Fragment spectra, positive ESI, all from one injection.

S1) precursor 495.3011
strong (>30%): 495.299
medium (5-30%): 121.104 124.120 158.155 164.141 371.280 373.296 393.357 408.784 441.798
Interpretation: Composition C29H45NaO3P+; not identified further. Another ion of the same compound would help confirm this. tR 8.5 min.

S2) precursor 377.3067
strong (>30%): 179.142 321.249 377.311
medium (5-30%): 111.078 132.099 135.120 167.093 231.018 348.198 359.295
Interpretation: Ion formula probably C24H41O3+. This scan alone may not settle the call. Much of the strong signal is not assigned to this ion. tR 9.8 min.

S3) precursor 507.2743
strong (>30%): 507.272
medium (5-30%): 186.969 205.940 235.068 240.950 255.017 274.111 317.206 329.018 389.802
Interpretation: Ion formula probably C29H40NaO6+. Another ion of the same compound would help confirm this. tR 7.0 min.

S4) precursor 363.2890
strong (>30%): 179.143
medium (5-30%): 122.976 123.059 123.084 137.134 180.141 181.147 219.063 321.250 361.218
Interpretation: Ion formula probably C23H39O3+. Much of the strong signal is not assigned to this ion. tR 9.6 min.

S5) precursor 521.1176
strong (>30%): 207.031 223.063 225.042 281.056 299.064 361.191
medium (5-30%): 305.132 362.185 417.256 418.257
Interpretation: Reads as siloxane background ion. This scan alone may not settle the call. (p = 0.93). tR 8.5 min.

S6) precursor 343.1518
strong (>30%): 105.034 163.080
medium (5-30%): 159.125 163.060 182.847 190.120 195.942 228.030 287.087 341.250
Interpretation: [M+H]+ of C20H22O5, probably Di(propylene glycol) dibenzoate, CC(COCC(C)OC(=O)c1ccccc1)OC(=O)c1ccccc1. tR 6.3 min.

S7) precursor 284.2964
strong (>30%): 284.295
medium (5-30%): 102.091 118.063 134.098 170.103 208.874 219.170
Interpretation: Ion formula probably C18H38NO+. This scan alone may not settle the call. tR 7.6 min.

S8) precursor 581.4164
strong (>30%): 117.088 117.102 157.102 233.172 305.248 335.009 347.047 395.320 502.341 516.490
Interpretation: Low-mass fragments fit 157.102 C12H13+, 117.102 C5H13N2O+. tR 7.5 min.

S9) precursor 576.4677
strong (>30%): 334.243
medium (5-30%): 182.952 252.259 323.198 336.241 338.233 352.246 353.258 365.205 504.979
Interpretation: Ion formula probably C32H66NO5S+. tR 6.9 min.

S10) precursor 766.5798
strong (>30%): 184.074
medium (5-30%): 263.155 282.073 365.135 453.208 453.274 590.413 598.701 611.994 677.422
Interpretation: Ion formula probably C44H81NO7P+. Likely class: Glycerophospholipids. This scan alone may not settle the call. (p = 0.88). tR 7.0 min.
Annotated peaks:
m/z 453.274 C25H42O5P+
m/z 282.073 C9H17NO7P+
m/z 184.074 C5H15NO4P+

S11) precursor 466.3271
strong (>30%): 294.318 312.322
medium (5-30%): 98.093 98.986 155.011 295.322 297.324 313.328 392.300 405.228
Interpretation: Probably LPE O-18:1, C23H48NO6P, as [M+H]+. tR 6.7 min.

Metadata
Source: Oculina patagonica
Instrument: maXis
Study design: Oculina patagonica corals and the pathogens Vibrio mediterranei and Vibrio coralliilyticus were studied alone and together, in petri-dish cultures and in coral experiments at 20 and 28 °C. Corals were uninfected, infected, or exposed to vibrios enclosed in dialysis membranes. The aim was to see how Vibrio competition changes coral metabolomes.
Sample: material: coral tissue; treatment: V. coralliilyticus alone in membrane; method: C18 reversed phase, ESI positive, maXis Q-TOF; setting: 28 °C
Title: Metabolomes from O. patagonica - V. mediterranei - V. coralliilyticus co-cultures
